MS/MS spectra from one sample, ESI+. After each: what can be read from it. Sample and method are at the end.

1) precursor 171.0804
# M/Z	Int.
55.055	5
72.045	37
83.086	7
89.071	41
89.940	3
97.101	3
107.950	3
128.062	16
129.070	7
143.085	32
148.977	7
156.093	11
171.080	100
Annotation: The ion is C12H11O+. Eluted at 6.1 min.

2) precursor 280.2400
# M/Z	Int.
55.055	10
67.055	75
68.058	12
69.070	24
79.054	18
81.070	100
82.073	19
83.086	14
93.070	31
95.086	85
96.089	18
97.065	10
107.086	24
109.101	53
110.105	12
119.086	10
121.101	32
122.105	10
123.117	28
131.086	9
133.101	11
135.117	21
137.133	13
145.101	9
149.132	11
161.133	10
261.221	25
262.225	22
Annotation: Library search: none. No formula scored well. Fragments with one fitting formula: 161.133 C12H17+, 149.132 C11H17+, 137.133 C10H17+, 135.117 C10H15+, 133.101 C10H13+, 123.117 C9H15+, 121.101 C9H13+, 119.086 C9H11+, 109.101 C8H13+, 107.086 C8H11+, 97.065 C6H9O+, 95.086 C7H11+, 93.070 C7H9+, 83.086 C6H11+, 81.070 C6H9+, 79.054 C6H7+, 69.070 C5H9+, 67.055 C5H7+, 55.055 C4H7+. Eluted at 6.2 min.

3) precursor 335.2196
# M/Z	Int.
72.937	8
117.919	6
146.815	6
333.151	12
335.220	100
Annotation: The ion is C18H32NaO4+. Another ion of the same compound would help confirm this. Eluted at 6.5 min.

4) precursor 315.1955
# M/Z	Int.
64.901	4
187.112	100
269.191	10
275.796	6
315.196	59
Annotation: [M+H]+ of C20H26O3; best candidate, uncertain: CC(C)c1ccc2c(c1)C(=O)CC1C(C)(C(=O)O)CCCC21C. Likely class: Prenol lipids. Estimated probability 0.52. Eluted at 7.3 min.
Candidates for C20H26O3 [M+H]+, with the chance of each: CC(C)c1ccc2c(c1)C(=O)CC1C(C)(C(=O)O)CCCC21C: 52% | CCc1c(C)ccc2c1C(=O)CC1C(C)(C(=O)O)CCCC21C: 4% | none of these: 44%
Peak assignments: m/z 187.112 C13H15O+ | m/z 269.191 C19H25O+ | m/z 315.196 C20H27O3+ (precursor)

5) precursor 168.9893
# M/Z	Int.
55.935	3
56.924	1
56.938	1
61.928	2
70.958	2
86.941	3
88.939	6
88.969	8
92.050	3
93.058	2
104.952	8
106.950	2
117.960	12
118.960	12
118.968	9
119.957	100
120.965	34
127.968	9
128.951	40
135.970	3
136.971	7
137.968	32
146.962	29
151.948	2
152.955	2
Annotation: Likely inorganic or metal-containing ion. Estimated probability 0.80. Eluted at 11.9 min.

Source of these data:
Organism or sample type: Mus musculus
Acquired on: Q Exactive
Preparation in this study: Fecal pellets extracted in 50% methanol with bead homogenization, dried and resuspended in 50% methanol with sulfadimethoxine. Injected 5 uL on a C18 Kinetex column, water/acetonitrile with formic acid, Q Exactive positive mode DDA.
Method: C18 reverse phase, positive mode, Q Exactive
Social defeat: SD
Time: day 62
Material: feces
Strain: C57BL/6N
Treatment: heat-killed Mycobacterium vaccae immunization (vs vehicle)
Setting: normal light:dark cycle
Latitude and longitude as deposited: 40.10 N, 107.25 W
Dataset: ONR Primary - Stool
Tags: GNPS, stool, sleep, metabolomics
MassIVE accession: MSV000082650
